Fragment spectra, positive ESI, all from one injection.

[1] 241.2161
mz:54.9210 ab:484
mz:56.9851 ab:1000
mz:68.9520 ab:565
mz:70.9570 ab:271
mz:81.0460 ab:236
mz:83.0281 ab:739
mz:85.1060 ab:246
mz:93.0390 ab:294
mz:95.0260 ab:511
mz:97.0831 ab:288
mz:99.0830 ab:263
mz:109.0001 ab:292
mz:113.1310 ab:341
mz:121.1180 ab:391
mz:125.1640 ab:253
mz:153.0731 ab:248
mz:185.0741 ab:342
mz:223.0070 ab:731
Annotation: Ion formula probably C15H29O2+. Much of the strong signal is not assigned to this ion. Elutes at 3565 s.

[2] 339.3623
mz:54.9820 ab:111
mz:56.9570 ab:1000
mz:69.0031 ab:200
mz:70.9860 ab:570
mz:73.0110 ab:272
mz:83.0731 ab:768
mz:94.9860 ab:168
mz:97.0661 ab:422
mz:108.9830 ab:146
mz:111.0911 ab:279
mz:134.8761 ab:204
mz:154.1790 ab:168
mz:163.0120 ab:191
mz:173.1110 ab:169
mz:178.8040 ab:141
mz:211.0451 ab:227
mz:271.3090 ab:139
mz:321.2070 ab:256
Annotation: No formula scored well. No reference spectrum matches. Elutes at 3565 s.

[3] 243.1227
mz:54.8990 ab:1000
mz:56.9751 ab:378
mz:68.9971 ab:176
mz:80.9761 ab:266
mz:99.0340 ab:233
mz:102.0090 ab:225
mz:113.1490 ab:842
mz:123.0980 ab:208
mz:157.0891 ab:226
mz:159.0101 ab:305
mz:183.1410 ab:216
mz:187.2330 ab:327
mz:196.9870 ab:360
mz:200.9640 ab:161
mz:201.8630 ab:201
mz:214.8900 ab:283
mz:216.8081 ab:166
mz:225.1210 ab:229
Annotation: Ion formula probably C12H19O5+. This ion alone may not settle the call. Much of the strong signal is not assigned to this ion. Elutes at 3565 s.

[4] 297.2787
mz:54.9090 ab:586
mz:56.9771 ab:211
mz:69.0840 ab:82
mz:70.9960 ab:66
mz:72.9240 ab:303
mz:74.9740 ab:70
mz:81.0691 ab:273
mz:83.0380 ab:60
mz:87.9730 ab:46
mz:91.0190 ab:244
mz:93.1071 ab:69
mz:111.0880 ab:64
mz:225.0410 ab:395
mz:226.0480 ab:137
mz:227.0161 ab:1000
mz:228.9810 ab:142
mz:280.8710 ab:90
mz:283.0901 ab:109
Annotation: Ion formula probably C19H37O2+. Much of the strong signal is not assigned to this ion. Elutes at 3565 s.

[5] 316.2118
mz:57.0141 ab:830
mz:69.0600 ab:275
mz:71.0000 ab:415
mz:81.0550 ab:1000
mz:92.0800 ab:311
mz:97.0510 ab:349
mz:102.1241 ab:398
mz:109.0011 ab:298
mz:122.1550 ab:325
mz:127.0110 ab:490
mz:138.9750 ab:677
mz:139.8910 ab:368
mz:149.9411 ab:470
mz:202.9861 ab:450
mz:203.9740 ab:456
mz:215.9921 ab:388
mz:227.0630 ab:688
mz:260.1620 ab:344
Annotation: Ion formula probably C16H30NO5+. Much of the strong signal is not assigned to this ion. Elutes at 3565 s.

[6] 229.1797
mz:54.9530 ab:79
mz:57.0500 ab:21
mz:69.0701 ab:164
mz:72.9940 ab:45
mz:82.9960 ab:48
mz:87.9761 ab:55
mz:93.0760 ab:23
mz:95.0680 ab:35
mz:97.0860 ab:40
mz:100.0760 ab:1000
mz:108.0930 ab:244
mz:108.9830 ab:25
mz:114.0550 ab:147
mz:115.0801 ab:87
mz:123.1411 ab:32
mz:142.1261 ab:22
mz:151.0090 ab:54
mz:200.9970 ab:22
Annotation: Ion formula probably C13H25O3+. Much of the strong signal is not assigned to this ion. Elutes at 3565 s.

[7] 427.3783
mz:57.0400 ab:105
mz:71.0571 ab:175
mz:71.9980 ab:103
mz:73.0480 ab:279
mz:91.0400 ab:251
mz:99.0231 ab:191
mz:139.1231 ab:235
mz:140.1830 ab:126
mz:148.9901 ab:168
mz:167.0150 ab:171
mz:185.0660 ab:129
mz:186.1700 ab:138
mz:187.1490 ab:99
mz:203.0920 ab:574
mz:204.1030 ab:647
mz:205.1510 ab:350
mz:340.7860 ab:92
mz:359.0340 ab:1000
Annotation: Composition C26H51O4+; not identified further. This scan alone may not settle the call. Much of the strong signal is not assigned to this ion. Elutes at 3567 s.

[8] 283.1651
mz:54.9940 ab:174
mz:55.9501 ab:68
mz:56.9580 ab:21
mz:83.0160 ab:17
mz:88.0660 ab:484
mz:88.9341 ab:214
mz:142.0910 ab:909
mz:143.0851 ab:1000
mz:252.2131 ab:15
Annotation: Ion formula probably C14H23N2O4+. This scan alone may not settle the call. Much of the strong signal is not assigned to this ion. Elutes at 3567 s.

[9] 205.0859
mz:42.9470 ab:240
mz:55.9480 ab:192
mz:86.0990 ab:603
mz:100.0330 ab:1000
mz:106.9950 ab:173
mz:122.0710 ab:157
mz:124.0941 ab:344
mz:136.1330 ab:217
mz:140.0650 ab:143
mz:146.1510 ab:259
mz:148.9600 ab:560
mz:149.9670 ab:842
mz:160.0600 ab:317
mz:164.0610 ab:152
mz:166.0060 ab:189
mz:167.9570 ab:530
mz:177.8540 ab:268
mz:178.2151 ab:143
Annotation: Ion formula probably C12H13O3+. This scan alone may not settle the call. Much of the strong signal is not assigned to this ion. Elutes at 3567 s.

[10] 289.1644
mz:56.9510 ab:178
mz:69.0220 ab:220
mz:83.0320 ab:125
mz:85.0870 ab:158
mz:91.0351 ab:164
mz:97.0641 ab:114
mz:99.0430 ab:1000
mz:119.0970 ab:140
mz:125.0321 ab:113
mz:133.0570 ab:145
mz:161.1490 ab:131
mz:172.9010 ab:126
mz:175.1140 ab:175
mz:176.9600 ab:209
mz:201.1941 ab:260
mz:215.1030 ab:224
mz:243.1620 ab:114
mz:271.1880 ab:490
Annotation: Peaks explained: 99.0430 C5H7O2+, 97.0641 C6H9O+. Ion formula probably C14H25O6+. Much of the strong signal is not assigned to this ion. Elutes at 3567 s.

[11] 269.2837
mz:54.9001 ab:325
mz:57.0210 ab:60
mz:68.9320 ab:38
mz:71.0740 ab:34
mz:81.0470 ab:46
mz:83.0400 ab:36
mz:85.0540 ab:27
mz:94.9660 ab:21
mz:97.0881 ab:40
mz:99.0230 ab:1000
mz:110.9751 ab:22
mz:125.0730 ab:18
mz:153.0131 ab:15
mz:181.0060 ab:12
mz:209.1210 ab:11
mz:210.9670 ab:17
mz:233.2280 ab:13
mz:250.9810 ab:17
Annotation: Ion C18H37O+, likely [M+H]+ of C18H36O; structure open. Elutes at 3567 s.

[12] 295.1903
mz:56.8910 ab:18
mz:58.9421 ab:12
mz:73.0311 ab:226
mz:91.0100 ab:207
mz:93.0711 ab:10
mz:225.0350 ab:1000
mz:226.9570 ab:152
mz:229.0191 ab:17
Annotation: Ion formula probably C17H27O4+. This ion alone may not settle the call. Much of the strong signal is not assigned to this ion. Elutes at 3567 s.

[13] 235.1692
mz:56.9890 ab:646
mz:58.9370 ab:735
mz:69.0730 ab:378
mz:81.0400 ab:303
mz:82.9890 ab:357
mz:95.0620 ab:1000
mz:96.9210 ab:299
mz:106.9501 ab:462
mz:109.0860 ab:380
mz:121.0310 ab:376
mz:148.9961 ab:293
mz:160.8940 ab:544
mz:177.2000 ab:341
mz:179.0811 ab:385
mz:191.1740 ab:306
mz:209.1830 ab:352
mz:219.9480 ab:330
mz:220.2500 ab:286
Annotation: Ion formula probably C15H23O2+. Much of the strong signal is not assigned to this ion. Elutes at 3567 s.

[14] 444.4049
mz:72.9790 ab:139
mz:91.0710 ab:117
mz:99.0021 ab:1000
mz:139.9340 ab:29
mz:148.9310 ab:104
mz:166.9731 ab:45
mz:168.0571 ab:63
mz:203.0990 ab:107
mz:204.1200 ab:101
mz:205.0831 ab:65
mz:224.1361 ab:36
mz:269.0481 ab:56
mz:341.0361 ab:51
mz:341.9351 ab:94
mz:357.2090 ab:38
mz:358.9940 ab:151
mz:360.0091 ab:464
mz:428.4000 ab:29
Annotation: Ion formula probably C26H54NO4+. Much of the strong signal is not assigned to this ion. Elutes at 3567 s.

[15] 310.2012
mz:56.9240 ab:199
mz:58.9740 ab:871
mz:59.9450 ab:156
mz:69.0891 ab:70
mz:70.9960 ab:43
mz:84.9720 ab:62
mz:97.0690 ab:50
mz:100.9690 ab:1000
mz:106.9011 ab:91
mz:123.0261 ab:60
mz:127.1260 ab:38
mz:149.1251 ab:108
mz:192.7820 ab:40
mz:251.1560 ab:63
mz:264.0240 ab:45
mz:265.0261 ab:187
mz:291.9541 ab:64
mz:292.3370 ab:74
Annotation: Ion formula probably C17H28NO4+. Much of the strong signal is not assigned to this ion. Elutes at 3567 s.

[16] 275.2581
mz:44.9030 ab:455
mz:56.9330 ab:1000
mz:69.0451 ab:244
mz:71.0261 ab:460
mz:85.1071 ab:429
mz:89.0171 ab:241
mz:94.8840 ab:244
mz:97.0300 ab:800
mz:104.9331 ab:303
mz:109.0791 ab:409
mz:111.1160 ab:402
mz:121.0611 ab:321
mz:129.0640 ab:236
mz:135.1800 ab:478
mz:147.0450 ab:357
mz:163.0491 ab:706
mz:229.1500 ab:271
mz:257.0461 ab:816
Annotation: No formula scored well. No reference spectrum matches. Elutes at 3568 s.

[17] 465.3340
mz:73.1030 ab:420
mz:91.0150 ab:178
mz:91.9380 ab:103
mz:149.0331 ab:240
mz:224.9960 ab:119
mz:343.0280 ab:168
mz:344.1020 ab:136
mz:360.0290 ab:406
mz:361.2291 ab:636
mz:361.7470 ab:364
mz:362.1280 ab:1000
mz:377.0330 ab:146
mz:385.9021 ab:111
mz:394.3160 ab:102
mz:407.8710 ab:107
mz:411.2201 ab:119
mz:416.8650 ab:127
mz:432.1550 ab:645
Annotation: No formula scored well. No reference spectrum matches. Elutes at 3568 s.

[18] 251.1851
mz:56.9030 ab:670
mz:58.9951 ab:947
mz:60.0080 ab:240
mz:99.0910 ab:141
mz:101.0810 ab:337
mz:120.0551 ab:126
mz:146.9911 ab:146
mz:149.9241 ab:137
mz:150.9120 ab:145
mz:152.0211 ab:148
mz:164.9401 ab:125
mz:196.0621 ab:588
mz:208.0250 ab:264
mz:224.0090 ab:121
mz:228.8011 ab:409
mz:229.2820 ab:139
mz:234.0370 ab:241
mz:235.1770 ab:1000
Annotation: No formula scored well. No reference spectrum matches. Elutes at 3568 s.

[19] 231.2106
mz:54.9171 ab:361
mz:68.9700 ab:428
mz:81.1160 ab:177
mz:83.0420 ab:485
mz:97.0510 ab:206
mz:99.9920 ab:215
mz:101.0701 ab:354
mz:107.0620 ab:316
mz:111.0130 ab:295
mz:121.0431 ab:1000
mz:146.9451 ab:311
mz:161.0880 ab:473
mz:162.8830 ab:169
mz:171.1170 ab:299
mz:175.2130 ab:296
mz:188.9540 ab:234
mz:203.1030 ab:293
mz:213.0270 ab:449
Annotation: No formula scored well. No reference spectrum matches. Elutes at 3568 s.

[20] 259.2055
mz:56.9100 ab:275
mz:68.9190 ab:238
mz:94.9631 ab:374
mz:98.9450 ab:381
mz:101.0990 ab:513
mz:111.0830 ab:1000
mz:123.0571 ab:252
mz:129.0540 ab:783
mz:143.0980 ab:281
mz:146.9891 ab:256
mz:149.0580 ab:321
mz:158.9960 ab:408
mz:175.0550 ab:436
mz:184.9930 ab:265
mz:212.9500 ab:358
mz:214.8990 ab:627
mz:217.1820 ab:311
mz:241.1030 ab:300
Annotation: Ion formula probably C18H27O+. This scan alone may not settle the call. Much of the strong signal is not assigned to this ion. Elutes at 3568 s.

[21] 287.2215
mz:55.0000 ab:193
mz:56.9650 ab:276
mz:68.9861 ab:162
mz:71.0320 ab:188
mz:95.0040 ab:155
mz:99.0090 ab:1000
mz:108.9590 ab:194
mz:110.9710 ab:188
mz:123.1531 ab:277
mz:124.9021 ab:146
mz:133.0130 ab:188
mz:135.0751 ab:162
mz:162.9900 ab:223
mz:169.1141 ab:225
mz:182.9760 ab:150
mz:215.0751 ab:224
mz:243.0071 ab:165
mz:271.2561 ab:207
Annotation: Ion formula probably C16H31O4+. Much of the strong signal is not assigned to this ion. Elutes at 3569 s.

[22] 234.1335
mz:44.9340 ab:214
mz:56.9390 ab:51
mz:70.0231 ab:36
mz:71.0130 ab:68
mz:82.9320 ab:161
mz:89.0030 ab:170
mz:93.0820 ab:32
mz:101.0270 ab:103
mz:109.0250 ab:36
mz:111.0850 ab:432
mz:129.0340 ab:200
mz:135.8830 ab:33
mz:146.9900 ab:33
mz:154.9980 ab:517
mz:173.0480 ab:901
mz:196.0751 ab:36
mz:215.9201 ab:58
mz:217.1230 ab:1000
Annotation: Composition C10H20NO5+; not identified further. This scan alone may not settle the call. Much of the strong signal is not assigned to this ion. Elutes at 3569 s.

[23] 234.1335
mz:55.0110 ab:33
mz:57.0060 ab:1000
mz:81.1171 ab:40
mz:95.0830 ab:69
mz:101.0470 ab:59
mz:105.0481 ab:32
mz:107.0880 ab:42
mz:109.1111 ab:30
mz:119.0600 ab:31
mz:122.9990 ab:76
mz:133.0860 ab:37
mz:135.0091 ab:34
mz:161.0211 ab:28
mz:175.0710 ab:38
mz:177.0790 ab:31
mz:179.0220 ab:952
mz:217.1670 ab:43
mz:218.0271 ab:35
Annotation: Composition C10H20NO5+; not identified further. This scan alone may not settle the call. Much of the strong signal is not assigned to this ion. Elutes at 3571 s.

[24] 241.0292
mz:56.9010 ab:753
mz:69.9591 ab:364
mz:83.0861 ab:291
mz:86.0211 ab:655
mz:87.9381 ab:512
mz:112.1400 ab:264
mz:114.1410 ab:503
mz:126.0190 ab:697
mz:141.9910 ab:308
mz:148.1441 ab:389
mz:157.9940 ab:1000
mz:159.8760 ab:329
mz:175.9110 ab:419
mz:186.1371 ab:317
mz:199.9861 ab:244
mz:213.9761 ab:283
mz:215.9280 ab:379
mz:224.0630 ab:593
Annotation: No formula scored well. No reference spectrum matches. Elutes at 3571 s.

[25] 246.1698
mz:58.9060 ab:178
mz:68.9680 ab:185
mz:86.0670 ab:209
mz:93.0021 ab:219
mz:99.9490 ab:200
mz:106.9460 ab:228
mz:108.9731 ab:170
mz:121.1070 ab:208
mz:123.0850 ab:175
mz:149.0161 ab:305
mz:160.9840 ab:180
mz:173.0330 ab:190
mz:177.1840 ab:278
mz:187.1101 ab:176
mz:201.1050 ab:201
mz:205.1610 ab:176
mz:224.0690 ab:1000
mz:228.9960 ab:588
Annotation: Ion formula probably C12H24NO4+. Much of the strong signal is not assigned to this ion. Elutes at 3572 s.

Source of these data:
Species: Homo sapiens
Mass spectrometer: Orbitrap Eclipse
Sample: material: plasma (NIST SRM 1950 reference material); method: MS/MS in quadrupole linear ion trap
Study: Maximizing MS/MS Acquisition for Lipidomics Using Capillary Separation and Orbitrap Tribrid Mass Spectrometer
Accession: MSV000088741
